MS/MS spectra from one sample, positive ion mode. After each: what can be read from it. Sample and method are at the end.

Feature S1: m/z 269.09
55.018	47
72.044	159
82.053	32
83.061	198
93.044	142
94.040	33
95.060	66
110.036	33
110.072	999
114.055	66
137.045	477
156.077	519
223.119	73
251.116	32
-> Small ions: 114.055 C5H8NO2+, 110.072 C5H8N3+, 95.060 C5H7N2+, 93.044 C5H5N2+, 83.061 C4H7N2+, 72.044 C3H6NO+. No confident formula. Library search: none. RT = 529 s

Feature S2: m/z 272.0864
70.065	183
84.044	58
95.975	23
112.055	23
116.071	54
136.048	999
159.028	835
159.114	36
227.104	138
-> Small ions: 116.071 C5H10NO2+, 84.044 C4H6NO+, 70.065 C4H8N+. No confident formula. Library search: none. RT = 557 s

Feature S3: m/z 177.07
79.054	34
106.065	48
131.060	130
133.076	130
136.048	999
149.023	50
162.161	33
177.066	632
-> No confident formula. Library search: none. RT = 558 s

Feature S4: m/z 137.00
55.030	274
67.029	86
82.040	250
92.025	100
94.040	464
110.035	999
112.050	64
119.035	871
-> No confident formula. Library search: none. RT = 560 s

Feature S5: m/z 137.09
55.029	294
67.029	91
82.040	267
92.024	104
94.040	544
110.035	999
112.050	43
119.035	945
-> No confident formula. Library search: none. RT = 565 s

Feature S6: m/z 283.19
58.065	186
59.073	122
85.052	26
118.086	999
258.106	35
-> Small ions: 118.086 C5H12NO2+, 58.065 C3H8N+. No confident formula. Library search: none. RT = 604 s

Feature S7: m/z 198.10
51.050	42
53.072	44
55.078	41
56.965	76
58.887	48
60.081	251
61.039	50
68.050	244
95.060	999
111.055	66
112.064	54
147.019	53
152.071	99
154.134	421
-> Small ions: 152.071 C8H10NO2+, 111.055 C5H7N2O+, 95.060 C5H7N2+, 68.050 C4H6N+, 60.081 C3H10N+. No confident formula. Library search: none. RT = 630 s

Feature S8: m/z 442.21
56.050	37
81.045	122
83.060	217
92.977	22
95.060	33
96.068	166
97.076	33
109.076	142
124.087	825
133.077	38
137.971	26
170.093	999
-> Small ions: 170.093 C7H12N3O2+, 124.087 C6H10N3+, 109.076 C6H9N2+, 83.060 C4H7N2+, 81.045 C4H5N2+. No confident formula. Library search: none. RT = 644 s

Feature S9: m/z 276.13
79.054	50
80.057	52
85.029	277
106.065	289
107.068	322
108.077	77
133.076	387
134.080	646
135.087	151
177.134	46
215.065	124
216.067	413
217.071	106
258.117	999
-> Small ions: 133.076 C8H9N2+, 106.065 C7H8N+. No confident formula. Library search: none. RT = 653 s

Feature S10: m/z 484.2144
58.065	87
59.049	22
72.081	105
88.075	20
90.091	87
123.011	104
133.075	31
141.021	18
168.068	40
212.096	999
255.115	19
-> Small ions: 90.091 C4H12NO+, 72.081 C4H10N+, 58.065 C3H8N+. No confident formula. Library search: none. RT = 661 s

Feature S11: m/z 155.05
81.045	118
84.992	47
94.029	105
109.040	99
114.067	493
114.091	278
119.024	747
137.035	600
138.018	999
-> Small ions: 81.045 C4H5N2+. No confident formula. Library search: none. RT = 682 s

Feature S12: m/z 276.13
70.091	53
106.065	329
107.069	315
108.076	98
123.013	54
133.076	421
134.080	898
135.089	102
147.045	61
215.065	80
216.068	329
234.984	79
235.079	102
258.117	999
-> Small ions: 133.076 C8H9N2+, 106.065 C7H8N+. No confident formula. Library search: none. RT = 686 s

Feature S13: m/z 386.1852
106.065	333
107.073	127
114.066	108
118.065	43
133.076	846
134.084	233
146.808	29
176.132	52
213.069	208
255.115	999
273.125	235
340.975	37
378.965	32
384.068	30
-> Small ions: 133.076 C8H9N2+, 114.066 C4H8N3O+, 106.065 C7H8N+. No confident formula. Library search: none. RT = 687 s

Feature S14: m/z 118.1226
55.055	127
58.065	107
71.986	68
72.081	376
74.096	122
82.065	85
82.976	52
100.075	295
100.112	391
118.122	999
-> Small ions: 100.112 C6H14N+, 74.096 C4H12N+, 72.081 C4H10N+, 58.065 C3H8N+. No confident formula. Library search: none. RT = 895 s

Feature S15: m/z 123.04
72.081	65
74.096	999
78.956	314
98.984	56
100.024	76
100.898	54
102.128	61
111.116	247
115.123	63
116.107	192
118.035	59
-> No confident formula. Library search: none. RT = 931 s

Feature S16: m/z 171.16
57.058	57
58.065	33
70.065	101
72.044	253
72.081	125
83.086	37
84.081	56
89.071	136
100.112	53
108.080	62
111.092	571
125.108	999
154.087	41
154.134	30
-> Small ions: 125.108 C7H13N2+, 111.092 C6H11N2+, 100.112 C6H14N+, 84.081 C5H10N+, 72.081 C4H10N+, 70.065 C4H8N+. No confident formula. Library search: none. RT = 963 s

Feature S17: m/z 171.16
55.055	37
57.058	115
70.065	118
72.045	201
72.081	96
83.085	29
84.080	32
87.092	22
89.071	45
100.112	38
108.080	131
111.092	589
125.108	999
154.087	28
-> Small ions: 125.108 C7H13N2+, 111.092 C6H11N2+, 72.081 C4H10N+, 70.065 C4H8N+. No confident formula. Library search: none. RT = 1106 s

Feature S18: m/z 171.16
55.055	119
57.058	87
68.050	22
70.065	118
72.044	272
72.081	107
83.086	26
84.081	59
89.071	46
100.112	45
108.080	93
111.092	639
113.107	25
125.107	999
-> Small ions: 125.107 C7H13N2+, 111.092 C6H11N2+, 84.081 C5H10N+, 72.081 C4H10N+, 70.065 C4H8N+. No confident formula. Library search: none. RT = 1127 s

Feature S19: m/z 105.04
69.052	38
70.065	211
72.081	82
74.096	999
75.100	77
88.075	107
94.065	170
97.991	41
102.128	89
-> No confident formula. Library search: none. RT = 1151 s

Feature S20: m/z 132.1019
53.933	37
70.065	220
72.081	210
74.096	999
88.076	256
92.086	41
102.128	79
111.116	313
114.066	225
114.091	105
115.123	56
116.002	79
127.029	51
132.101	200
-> Small ions: 114.091 C6H12NO+, 88.076 C4H10NO+, 74.096 C4H12N+, 72.081 C4H10N+, 70.065 C4H8N+. No confident formula. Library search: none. RT = 1276 s

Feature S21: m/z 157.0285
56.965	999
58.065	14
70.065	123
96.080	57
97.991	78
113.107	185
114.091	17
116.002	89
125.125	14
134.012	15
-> No confident formula. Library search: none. RT = 1318 s

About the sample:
Species: Homo sapiens
Mass spectrometer: Q Exactive
Smoking: NonSmoker
Method: pHILIC, Q Exactive, positive mode MS/MS
Extract: chloroform/methanol/water (1:3:1)
Material: urine
Clinical group: resistant hypertension patients
Project: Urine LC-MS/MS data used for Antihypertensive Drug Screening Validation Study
